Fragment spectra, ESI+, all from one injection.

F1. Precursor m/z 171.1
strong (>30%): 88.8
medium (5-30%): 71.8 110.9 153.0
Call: Ion formula probably C9H19N2O+. This spectrum alone may not be enough to confirm it. Eluted at 653 s. Energy setting: 35.

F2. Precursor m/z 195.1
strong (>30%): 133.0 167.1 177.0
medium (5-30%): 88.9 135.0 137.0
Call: Ion formula probably C8H11N4O2+. This spectrum alone may not be enough to confirm it. Eluted at 655 s. Energy setting: 35.

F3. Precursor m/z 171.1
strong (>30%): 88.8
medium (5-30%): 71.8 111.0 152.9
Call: Ion formula probably C9H19N2O+. This spectrum alone may not be enough to confirm it. Eluted at 656 s. Energy setting: 35.

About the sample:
Species named by the depositors: Solanum lycopersicum
Mass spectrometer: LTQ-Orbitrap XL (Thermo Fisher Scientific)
Sample metadata: tissue: fruit; organism: Solanum lycopersicum; isolate: KTP001
Title: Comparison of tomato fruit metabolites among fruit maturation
